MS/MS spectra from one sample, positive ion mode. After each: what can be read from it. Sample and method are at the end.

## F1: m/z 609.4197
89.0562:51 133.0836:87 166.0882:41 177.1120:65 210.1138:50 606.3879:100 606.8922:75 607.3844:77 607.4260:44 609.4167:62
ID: No confident formula. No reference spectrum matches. Observed at 352 s.

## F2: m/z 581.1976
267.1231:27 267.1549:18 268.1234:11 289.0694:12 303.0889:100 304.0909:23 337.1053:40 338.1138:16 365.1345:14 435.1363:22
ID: Mass differences fit C6H10O4 to 435.1363. Candidate ion formulas, none certain: C26H33N2O13+, score 0.09. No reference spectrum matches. Observed at 122 s.

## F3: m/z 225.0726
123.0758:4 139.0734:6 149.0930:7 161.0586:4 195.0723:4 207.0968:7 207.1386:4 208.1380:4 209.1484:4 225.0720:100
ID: Mass differences fit C3H2O3 to 139.0734. No confident formula. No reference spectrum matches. Observed at 131 s.

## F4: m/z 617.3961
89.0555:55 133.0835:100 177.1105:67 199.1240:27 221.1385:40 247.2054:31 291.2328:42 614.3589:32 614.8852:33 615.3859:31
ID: No confident formula. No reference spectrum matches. Observed at 279 s.

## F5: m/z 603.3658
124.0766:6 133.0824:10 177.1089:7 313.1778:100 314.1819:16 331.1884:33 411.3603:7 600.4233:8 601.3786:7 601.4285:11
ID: The ion is C36H52NaO6+. This scan alone may not settle the call. Observed at 314 s.

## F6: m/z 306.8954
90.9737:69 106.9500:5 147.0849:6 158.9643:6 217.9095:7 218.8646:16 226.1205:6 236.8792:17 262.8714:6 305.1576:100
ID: Reads as inorganic or metal-containing ion. This scan alone may not settle the call. Observed at 450 s.

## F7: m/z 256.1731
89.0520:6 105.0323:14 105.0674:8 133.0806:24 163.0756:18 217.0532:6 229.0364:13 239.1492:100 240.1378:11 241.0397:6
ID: [M+NH4]+ of C10H22O6, probably pentaethylene glycol, OCCOCCOCCOCCOCCO. This scan alone may not settle the call. Observed at 115 s.
Peaks: 239.1492 = C10H23O6+; 105.0323 = C7H5O+
Chance of each structure for C10H22O6 [M+NH4]+: pentaethylene glycol, OCCOCCOCCOCCOCCO 0.72; other 0.28

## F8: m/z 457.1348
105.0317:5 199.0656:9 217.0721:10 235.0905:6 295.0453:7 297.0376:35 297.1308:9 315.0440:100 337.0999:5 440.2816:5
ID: Candidate ion formulas, none certain: C21H21N4O8+, score 0.10. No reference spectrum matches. Observed at 95 s.

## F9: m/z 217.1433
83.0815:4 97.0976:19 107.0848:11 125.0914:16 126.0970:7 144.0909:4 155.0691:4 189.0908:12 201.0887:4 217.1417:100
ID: Ion formula probably C11H21O4+. The call may need more than this one scan. Observed at 153 s.

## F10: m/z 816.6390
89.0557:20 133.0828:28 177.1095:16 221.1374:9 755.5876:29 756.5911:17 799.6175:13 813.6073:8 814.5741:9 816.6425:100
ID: Likely formula C42H86O13 ([M+NH4]+, ion C42H90NO13+). Observed at 360 s.

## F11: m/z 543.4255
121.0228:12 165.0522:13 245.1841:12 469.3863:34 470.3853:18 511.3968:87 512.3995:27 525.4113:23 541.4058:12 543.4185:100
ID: Mass differences fit H2O to 525.4113, CH4O to 511.3968. No confident formula. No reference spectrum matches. Observed at 389 s.

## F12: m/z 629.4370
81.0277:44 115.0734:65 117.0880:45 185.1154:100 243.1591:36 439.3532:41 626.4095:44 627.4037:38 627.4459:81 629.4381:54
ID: No confident formula. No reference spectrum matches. Observed at 336 s.

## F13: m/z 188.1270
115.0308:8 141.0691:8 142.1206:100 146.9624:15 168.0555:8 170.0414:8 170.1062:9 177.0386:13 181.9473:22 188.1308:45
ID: Likely formula C9H17NO3 ([M+H]+, ion C9H18NO3+). Observed at 31 s.
Peaks: 142.1206 = C8H16NO+

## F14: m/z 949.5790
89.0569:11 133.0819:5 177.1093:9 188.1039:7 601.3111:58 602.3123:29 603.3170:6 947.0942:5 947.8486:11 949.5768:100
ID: A weak lead: PI 41:5, C50H87O13P, [M+Na]+. Observed at 319 s.

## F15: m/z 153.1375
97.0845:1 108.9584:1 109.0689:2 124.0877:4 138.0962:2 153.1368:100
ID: Ion formula probably C9H17N2+. This scan alone may not settle the call. Observed at 450 s.

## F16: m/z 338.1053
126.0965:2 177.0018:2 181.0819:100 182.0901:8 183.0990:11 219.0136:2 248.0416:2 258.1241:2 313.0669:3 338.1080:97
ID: Candidate ion formulas, none certain: C10H21NNaO10+, score 0.18. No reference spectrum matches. Observed at 106 s.

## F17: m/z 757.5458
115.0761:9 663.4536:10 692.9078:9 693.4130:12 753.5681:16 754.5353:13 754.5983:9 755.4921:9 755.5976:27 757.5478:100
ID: Ion formula probably C40H78NaO11+. Another ion of the same compound would help confirm this. Observed at 386 s.

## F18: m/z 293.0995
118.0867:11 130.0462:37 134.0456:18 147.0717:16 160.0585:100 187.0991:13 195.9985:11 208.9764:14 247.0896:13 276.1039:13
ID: Tentatively EDTA, O=C(O)CN(CCN(CC(=O)O)CC(=O)O)CC(=O)O (C10H16N2O8, [M+H]+). This scan alone may not settle the call. Observed at 19 s.
Peaks: 247.0896 = C9H15N2O6+; 160.0585 = C6H10NO4+; 134.0456 = C4H8NO4+; 118.0867 = C5H12NO2+
Chance of each structure for C10H16N2O8 [M+H]+: EDTA, O=C(O)CN(CCN(CC(=O)O)CC(=O)O)CC(=O)O 0.54; O=COCN(CCN(CC(=O)O)CC(=O)O)COC=O 0.03; other 0.43

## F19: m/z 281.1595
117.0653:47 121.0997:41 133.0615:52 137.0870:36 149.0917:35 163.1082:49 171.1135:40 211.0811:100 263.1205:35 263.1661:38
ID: Candidate ion formulas, none certain: C13H21N4O3+, score 0.12. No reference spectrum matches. Observed at 220 s.

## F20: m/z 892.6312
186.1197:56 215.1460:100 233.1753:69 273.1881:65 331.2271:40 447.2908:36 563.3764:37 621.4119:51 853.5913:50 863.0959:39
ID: No confident formula. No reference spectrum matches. Observed at 406 s.

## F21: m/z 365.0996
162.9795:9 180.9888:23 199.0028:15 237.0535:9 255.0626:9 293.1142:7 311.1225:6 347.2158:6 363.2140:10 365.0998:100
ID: Ion formula probably C19H18NaO6+. Observed at 240 s.

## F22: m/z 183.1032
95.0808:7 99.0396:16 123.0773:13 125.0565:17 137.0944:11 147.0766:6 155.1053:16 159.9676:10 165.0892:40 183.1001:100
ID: The ion is C10H15O3+. This scan alone may not settle the call. Observed at 123 s.

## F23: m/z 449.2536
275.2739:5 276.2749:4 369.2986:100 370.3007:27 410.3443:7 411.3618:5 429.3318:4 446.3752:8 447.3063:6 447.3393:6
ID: Likely 2-[2-(2-tetradecoxyethoxy)ethoxy]ethyl hydrogen sulfate, CCCCCCCCCCCCCCOCCOCCOCCOS(=O)(=O)O or a close isomer (C20H42O7S, [M+Na]+). Likely class: Organic sulfuric acids and derivatives. This scan alone may not settle the call. Observed at 317 s.
Peaks: 369.2986 = C20H42NaO4+
Chance of each structure for C20H42O7S [M+Na]+: 2-[2-(2-tetradecoxyethoxy)ethoxy]ethyl hydrogen sulfate, CCCCCCCCCCCCCCOCCOCCOCCOS(=O)(=O)O 0.74; other 0.26

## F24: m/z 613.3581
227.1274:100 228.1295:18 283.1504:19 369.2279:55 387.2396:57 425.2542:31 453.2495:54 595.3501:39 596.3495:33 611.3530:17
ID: Candidate ion formulas, none certain: C39H47F2N2O2+, score 0.84; C31H50N4NaO7+, score 0.10. If right, neutral C39H46F2N2O2, [M+H]+. Assuming C39H47F2N2O2+: main product ions: 595.3501 C39H45F2N2O+, 453.2495 C30H33N2O2+, 369.2279 C26H29N2+. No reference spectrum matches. Observed at 249 s.

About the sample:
Organism: Homo sapiens
MS platform: maXis
Study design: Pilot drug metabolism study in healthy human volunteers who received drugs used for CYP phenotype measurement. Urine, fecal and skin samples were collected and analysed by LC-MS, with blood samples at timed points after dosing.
Material: skin
Clinical group: healthy
Dataset: DrugMetabolism
Keywords: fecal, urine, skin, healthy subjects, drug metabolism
